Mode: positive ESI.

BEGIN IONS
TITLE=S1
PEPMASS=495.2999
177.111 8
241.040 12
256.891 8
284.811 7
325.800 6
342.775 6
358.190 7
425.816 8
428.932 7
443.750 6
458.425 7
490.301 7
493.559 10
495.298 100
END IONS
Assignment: Composition C29H45NaO3P+; not identified further. This ion alone may not settle the call. RT = 712 s

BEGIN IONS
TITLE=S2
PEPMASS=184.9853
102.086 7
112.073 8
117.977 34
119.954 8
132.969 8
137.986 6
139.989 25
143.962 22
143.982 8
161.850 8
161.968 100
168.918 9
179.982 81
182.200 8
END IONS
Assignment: Reads as inorganic or metal-containing ion. RT = 755 s

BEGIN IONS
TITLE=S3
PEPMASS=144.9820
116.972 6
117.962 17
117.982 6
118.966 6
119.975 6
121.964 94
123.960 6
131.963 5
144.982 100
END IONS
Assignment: Reads as inorganic or metal-containing ion. RT = 761 s

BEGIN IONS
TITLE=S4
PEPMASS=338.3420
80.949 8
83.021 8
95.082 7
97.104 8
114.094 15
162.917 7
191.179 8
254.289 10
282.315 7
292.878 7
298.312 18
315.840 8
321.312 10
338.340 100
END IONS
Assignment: Ion formula probably C22H44NO+. RT = 708 s

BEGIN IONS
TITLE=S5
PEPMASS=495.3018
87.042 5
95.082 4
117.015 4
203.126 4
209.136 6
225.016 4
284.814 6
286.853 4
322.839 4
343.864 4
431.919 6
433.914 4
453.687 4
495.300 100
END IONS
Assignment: Composition C29H45NaO3P+; not identified further. This ion alone may not settle the call. RT = 711 s

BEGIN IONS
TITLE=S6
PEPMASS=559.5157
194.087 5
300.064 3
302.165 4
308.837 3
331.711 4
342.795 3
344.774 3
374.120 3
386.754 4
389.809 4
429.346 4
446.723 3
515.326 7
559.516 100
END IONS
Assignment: Ion formula probably C34H68N2NaO2+. This ion alone may not settle the call. RT = 713 s

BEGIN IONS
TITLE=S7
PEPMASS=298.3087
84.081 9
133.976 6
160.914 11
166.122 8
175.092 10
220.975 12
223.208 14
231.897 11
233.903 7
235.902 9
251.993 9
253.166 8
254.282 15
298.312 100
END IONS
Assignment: Ion formula probably C19H40NO+. A better scan would help confirm this. RT = 728 s

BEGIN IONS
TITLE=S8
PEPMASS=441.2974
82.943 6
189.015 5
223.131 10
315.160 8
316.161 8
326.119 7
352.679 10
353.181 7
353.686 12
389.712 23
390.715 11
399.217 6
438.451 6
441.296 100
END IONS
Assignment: Composition C26H42NaO4+; not identified further. This ion alone may not settle the call. RT = 739 s

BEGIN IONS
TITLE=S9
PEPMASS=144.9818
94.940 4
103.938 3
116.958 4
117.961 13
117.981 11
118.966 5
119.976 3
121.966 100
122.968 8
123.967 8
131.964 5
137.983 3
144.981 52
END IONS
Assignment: Reads as inorganic or metal-containing ion. RT = 760 s

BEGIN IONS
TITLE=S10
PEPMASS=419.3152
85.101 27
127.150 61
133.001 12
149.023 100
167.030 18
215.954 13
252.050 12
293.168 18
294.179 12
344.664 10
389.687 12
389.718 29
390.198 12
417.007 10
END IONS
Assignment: Composition C26H43O4+; not identified further. Some main peaks are unassigned, so the spectrum may be mixed. RT = 738 s

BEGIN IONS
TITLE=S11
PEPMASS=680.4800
307.109 13 C16H20O4P+
383.143 16 C22H24O4P+
439.197 34
440.214 27
495.234 17
495.270 39
496.264 21 C29H39NO4P+
551.327 36 C34H48O4P+
552.322 16 C33H47NO4P+
607.388 41 C38H56O4P+ (C4H11N lost)
608.390 18
663.455 100 C42H64O4P+ (NH3 lost)
664.452 58 C41H63NO4P+ (CH4 lost)
677.401 47
END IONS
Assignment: Ion formula probably C42H67NO4P+. Class: Organic phosphoric acids and derivatives. RT = 734 s

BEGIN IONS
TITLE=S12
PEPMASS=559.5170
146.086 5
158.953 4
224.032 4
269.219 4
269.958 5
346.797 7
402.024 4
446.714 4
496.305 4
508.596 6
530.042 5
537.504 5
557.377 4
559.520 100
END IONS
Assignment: Composition C34H68N2NaO2+; not identified further. This ion alone may not settle the call. RT = 711 s

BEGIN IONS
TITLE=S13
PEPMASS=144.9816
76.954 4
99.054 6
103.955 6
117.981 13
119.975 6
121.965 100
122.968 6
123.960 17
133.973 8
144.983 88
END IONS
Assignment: Reads as inorganic or metal-containing ion. RT = 726 s

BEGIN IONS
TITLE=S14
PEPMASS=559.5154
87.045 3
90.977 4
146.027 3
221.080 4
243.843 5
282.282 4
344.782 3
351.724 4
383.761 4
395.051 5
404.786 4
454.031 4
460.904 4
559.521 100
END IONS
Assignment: Composition C34H68N2NaO2+; not identified further. This ion alone may not settle the call. RT = 709 s

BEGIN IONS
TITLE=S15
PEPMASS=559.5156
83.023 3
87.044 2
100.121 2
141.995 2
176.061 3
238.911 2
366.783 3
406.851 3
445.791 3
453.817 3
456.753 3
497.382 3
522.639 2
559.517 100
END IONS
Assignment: Ion formula probably C34H68N2NaO2+. This ion alone may not settle the call. RT = 712 s

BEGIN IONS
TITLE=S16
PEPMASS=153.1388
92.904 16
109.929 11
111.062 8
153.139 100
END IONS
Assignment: Ion formula probably C9H17N2+. A better scan would help confirm this. RT = 749 s

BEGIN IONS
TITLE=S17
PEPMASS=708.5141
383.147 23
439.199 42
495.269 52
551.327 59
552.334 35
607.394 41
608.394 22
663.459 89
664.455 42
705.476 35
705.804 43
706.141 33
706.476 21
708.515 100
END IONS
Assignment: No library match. No confident formula. Losses from the precursor: C2H7N to 663.459. RT = 748 s

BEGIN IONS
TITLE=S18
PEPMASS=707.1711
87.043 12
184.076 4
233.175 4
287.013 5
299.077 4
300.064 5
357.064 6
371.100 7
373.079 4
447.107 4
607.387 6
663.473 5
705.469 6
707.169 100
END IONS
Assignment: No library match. No confident formula. Small ions: 87.043 C4H7O2+. RT = 732 s

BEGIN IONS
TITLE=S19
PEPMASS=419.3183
83.020 19
85.101 32 C6H13+
127.148 43 C9H19+
149.024 100 C8H5O3+
150.025 14
167.037 9
217.906 10
246.041 9
293.171 13
352.679 19
352.902 10
353.686 9
383.071 9
390.213 11
END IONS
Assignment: Ion formula probably C26H43O4+. RT = 740 s

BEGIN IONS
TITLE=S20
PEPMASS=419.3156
80.947 5
85.099 21
127.148 56 C9H19+
128.154 6
149.024 100 C8H5O3+
150.026 8
167.038 6
168.039 5
275.176 8
293.181 14
352.878 5
373.842 6
389.714 5
419.318 12 C26H43O4+ precursor
END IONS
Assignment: Composition C26H43O4+; not identified further. A better scan would help confirm this. RT = 742 s.
Possible structures for C26H42O4 [M+H]+ (probability): 0.20 Diisononyl phthalate, CC(C)CCCCCCOC(=O)c1ccccc1C(=O)OCCCCCCC(C)C; 0.04 bis(4,5-dimethylheptyl) benzene-1,2-dicarboxylate, CCC(C)C(C)CCCOC(=O)c1ccccc1C(=O)OCCCC(C)C(C)CC; 0.03 bis(3,4,4-trimethylhexyl) benzene-1,2-dicarboxylate, CCC(C)(C)C(C)CCOC(=O)c1ccccc1C(=O)OCCC(C)C(C)(C)CC; 0.03 bis(4,5,5-trimethylhexyl) benzene-1,2-dicarboxylate, CC(CCCOC(=O)c1ccccc1C(=O)OCCCC(C)C(C)(C)C)C(C)(C)C; 0.03 Octyl decyl phthalate, CCCCCCCCCCOC(=O)c1ccccc1C(=O)OCCCCCCCC; 0.67 something else

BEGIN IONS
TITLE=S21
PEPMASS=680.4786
157.124 11
307.108 12 C16H20O4P+
383.146 22
439.201 17 C26H32O4P+
440.205 12
495.267 51 C30H40O4P+
496.283 21
551.330 41 C34H48O4P+
552.335 11
607.386 36
608.391 16
663.452 100 C42H64O4P+ (NH3 lost)
664.460 29
677.398 19
END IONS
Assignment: Likely Tris(2,4-di-tert-butylphenyl)phosphate, CC(C)(C)c1ccc(OP(=O)(Oc2ccc(C(C)(C)C)cc2C(C)(C)C)Oc2ccc(C(C)(C)C)cc2C(C)(C)C)c(C(C)(C)C)c1 (C42H63O4P, [M+NH4]+). RT = 740 s.
Possible structures for C42H63O4P [M+NH4]+ (probability): 0.74 Tris(2,4-di-tert-butylphenyl)phosphate, CC(C)(C)c1ccc(OP(=O)(Oc2ccc(C(C)(C)C)cc2C(C)(C)C)Oc2ccc(C(C)(C)C)cc2C(C)(C)C)c(C(C)(C)C)c1; 0.26 something else

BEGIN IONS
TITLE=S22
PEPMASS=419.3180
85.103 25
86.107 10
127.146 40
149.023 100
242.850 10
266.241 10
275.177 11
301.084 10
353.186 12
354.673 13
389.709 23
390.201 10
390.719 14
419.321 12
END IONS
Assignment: Ion formula probably C26H43O4+. Some main peaks are unassigned, so the spectrum may be mixed. RT = 736 s

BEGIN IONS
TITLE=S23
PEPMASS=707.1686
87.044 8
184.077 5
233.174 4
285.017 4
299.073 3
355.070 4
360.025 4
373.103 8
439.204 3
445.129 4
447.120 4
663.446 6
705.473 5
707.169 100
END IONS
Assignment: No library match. No confident formula. Small ions: 87.044 C4H7O2+. RT = 733 s

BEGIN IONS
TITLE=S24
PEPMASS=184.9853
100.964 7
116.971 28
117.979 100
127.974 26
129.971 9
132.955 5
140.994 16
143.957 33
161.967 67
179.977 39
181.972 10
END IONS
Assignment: Reads as inorganic or metal-containing ion. RT = 753 s

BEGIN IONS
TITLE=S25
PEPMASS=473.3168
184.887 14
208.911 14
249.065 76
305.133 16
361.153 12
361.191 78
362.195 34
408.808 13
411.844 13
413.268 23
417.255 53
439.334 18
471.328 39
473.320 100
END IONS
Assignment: Composition C29H46O3P+; not identified further. A better scan would help confirm this. RT = 711 s

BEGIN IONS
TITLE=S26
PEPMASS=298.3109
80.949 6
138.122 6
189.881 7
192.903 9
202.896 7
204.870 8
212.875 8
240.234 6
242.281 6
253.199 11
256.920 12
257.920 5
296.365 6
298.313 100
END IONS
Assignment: Ion formula probably C19H40NO+. RT = 727 s

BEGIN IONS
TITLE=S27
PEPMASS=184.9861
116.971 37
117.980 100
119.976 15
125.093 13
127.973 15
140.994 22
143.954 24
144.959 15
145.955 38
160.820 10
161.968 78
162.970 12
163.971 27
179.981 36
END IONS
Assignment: Reads as inorganic or metal-containing ion. RT = 756 s

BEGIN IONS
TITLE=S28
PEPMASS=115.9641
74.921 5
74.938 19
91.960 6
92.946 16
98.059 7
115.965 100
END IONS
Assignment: Reads as inorganic or metal-containing ion. A better scan would help confirm this. RT = 760 s

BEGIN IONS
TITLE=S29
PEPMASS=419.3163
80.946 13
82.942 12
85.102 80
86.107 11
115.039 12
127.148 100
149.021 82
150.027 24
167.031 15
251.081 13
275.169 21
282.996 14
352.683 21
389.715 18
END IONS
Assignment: Ion C26H43O4+, likely [M+H]+ of C26H42O4; structure open. Some main peaks are unassigned, so the spectrum may be mixed. RT = 740 s

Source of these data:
Organism: Mus musculus
Acquired on: Bruker impact HD (Q-TOF)
Preparation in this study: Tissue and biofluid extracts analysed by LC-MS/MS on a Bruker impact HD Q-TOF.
Run details: time: embryonic day 17.5; material: urine; treatment: poly(I:C) (maternal immune stimulation)
Dataset: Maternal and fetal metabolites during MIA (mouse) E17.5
